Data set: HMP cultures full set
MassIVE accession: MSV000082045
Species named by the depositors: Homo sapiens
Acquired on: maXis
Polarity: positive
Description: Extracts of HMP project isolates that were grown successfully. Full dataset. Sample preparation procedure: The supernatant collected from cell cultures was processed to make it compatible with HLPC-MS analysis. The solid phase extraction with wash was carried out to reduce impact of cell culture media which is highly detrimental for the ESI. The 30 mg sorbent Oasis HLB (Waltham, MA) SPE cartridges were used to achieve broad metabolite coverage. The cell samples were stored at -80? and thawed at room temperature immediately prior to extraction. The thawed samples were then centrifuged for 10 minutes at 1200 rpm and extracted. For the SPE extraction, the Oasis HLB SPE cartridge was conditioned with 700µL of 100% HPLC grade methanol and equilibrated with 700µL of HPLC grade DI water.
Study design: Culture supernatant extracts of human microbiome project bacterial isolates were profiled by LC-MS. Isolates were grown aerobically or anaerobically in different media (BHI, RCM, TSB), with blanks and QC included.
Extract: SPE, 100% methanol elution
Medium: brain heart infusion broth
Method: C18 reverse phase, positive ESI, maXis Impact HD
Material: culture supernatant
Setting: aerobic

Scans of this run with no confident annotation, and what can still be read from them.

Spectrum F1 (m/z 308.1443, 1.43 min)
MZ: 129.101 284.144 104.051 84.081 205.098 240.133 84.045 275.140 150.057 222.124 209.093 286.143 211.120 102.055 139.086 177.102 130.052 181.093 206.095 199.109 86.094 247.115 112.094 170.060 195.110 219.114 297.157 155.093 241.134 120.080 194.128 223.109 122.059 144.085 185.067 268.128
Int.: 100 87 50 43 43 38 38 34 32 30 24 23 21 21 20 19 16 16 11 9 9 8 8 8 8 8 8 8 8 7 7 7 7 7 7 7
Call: By mass alone: 102.055 C4H8NO2+, 84.081 C5H10N+, 84.045 C4H6NO+.

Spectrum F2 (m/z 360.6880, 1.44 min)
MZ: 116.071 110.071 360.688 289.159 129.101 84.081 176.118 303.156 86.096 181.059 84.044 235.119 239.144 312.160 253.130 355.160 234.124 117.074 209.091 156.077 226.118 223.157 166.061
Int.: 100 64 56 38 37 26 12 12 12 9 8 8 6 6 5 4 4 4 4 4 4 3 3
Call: By mass alone: 116.071 C5H10NO2+, 86.096 C5H12N+, 84.081 C5H10N+.

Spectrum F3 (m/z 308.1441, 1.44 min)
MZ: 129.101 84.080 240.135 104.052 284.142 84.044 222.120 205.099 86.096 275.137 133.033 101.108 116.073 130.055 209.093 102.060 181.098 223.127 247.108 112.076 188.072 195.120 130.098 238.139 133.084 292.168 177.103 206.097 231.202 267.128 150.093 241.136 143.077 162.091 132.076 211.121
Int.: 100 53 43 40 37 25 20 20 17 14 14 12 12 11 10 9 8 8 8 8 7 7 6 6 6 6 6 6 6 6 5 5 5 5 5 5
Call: By mass alone: 101.108 C5H13N2+, 86.096 C5H12N+, 84.080 C5H10N+, 84.044 C4H6NO+.

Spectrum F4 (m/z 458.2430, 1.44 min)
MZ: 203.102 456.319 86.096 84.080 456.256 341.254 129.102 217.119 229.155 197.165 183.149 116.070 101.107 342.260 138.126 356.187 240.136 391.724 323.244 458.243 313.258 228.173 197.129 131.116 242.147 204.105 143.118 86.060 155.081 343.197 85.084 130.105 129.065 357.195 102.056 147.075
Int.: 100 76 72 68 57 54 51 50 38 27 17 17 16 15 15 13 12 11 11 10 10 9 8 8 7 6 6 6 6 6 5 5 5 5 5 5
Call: By mass alone: 147.075 C5H11N2O3+, 129.065 C5H9N2O2+, 116.070 C5H10NO2+, 102.056 C4H8NO2+, 101.107 C5H13N2+, 86.096 C5H12N+, 86.060 C4H8NO+, 84.080 C5H10N+.

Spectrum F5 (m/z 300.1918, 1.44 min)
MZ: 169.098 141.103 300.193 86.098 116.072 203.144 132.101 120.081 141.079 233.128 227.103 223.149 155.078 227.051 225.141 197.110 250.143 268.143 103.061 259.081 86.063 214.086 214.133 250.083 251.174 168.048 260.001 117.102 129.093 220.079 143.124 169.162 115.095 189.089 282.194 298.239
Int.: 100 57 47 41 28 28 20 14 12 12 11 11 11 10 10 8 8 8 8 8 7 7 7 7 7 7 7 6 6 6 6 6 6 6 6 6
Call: Best ion formula, uncertain: C14H26N3O4+. A better scan would help confirm this.

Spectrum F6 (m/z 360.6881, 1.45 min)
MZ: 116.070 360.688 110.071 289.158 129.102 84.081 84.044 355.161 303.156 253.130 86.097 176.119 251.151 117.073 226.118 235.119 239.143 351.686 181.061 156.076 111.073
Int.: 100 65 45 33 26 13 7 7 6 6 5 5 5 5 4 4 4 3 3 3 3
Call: By mass alone: 116.070 C5H10NO2+, 86.097 C5H12N+, 84.081 C5H10N+, 84.044 C4H6NO+.

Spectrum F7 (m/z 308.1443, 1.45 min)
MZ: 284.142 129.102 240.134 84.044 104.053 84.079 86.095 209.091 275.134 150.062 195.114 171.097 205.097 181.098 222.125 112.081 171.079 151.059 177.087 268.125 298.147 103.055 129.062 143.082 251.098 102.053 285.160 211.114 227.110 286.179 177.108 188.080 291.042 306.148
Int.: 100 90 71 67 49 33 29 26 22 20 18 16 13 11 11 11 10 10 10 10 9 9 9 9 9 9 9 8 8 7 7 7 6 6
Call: By mass alone: 86.095 C5H12N+, 84.079 C5H10N+.

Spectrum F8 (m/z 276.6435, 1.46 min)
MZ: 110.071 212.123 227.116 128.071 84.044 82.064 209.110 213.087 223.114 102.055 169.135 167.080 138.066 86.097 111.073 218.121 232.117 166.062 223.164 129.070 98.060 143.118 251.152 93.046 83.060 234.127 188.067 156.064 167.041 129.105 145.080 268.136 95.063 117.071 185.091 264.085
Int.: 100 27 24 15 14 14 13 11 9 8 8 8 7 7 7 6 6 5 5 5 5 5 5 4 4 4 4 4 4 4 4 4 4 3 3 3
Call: No annotation.

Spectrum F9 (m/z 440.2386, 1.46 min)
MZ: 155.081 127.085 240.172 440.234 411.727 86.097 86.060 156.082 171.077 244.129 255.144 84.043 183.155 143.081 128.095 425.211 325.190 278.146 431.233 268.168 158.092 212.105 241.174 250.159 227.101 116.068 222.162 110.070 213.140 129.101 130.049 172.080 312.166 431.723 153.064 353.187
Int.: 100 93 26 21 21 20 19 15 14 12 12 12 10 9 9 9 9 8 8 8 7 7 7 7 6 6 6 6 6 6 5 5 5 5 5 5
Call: Tentative formulas, best first: C21H34N3O7+ (78% of fragment height). By mass alone: 130.049 C5H8NO3+, 86.097 C5H12N+, 86.060 C4H8NO+.

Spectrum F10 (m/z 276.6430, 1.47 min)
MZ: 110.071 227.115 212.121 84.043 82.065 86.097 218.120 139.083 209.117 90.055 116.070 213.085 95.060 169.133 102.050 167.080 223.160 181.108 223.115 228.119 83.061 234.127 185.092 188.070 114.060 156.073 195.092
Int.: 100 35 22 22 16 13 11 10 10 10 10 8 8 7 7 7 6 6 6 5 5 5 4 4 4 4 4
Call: Unassigned.

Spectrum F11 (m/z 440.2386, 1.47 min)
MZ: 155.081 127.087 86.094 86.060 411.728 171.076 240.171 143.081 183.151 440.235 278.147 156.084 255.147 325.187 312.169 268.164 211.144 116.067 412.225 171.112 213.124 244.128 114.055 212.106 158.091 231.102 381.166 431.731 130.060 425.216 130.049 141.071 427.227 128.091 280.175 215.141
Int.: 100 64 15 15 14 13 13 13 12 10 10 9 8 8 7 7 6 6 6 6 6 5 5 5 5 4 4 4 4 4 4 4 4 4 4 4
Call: By mass alone: 127.087 C6H11N2O+, 86.060 C4H8NO+.

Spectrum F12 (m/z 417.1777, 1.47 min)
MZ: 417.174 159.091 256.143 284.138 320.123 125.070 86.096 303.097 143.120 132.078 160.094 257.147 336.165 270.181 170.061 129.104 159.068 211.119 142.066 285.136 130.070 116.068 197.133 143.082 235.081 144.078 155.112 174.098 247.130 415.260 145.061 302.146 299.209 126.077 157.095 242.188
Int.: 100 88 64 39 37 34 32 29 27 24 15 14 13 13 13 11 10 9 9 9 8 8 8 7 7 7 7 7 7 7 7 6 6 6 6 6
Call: Tentatively O=C(O)CC(NC(=O)C(Cc1c[nH]c2ccccc12)NC(=O)C1CCCN1)C(=O)O or a related isomer (C20H24N4O6, [M+H]+). A better scan would help confirm this.
Fragment ions: 86.096 C5H12N+ | 125.070 C6H9N2O+ | 143.082 C6H11N2O2+ | 145.061 C5H9N2O3+ | 159.068 C10H9NO+• | 159.091 C10H11N2+ | 197.133 C15H17+ | 235.081 C10H11N4O3+ | 256.143 C15H18N3O+ | 270.181 C16H22N4+• | 284.138 C16H18N3O2+ | 303.097 C15H15N2O5+ | 320.123 C15H18N3O5+ (C5H7NO lost) | 336.165 C17H24N2O5+• | 417.174 C20H25N4O6+ (precursor)
Candidates for C20H24N4O6 [M+H]+, with the chance of each: O=C(O)CC(NC(=O)C(Cc1c[nH]c2ccccc12)NC(=O)C1CCCN1)C(=O)O, p=0.60 | not listed, p=0.40

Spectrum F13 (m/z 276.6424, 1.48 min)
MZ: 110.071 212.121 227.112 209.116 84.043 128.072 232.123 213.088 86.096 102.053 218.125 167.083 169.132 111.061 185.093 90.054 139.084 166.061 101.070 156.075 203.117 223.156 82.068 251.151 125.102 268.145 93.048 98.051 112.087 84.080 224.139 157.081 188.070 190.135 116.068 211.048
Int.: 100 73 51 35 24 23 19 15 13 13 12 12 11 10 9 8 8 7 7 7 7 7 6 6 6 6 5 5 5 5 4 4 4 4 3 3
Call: Not annotated.

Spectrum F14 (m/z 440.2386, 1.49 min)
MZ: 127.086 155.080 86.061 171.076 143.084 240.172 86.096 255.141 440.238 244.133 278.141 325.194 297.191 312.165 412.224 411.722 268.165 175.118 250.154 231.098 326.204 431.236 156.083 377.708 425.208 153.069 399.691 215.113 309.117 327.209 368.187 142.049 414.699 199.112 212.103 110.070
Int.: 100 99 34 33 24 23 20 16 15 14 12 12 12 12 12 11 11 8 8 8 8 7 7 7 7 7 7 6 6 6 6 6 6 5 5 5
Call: Tentative formulas, best first: C21H34N3O7+ (89% of fragment height). By mass alone: 142.049 C6H8NO3+, 86.096 C5H12N+, 86.061 C4H8NO+.

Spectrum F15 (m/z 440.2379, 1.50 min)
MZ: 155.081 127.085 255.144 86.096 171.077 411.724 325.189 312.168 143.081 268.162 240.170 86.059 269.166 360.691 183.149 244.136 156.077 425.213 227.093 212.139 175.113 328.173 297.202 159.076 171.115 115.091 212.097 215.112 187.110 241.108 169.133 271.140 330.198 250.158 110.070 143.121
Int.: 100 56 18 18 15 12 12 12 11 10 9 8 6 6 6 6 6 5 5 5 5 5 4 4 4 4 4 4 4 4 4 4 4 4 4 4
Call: Tentative formulas, best first: C21H34N3O7+ (85% of fragment height). By mass alone: 86.096 C5H12N+, 86.059 C4H8NO+.

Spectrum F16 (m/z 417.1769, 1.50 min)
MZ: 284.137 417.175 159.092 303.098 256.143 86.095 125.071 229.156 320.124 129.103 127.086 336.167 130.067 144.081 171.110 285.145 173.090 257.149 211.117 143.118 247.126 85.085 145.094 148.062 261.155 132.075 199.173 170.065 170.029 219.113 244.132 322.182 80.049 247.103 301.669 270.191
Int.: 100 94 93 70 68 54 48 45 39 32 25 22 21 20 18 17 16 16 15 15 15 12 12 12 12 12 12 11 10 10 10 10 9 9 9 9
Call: Likely formula C20H24N4O6 ([M+H]+, ion C20H25N4O6+).
Fragment ions: 80.049 C5H6N+ | 86.095 C5H12N+ | 125.071 C6H9N2O+ | 127.086 C6H11N2O+ | 132.075 C4H10N3O2+ | 143.118 C7H15N2O+ | 144.081 C10H10N+ | 148.062 C8H8N2O+• | 159.092 C10H11N2+ | 170.065 C4H12NO6+ | 219.113 C12H15N2O2+ | 244.132 C15H18NO2+ | 247.103 C8H15N4O5+ | 247.126 C10H19N2O5+ | 256.143 C15H18N3O+ | 285.145 C13H21N2O5+ | 303.098 C15H15N2O5+ | 320.124 C15H18N3O5+ (C5H7NO lost) | 417.175 C20H25N4O6+ (precursor)
Candidates for C20H24N4O6 [M+H]+, with the chance of each: O=C(O)CC(NC(=O)C(Cc1c[nH]c2ccccc12)NC(=O)C1CCCN1)C(=O)O, p=0.20 | NC(Cc1c[nH]c2ccccc12)C(=O)N1CCCC1C(=O)NC(CC(=O)O)C(=O)O, p=0.10 | not listed, p=0.70
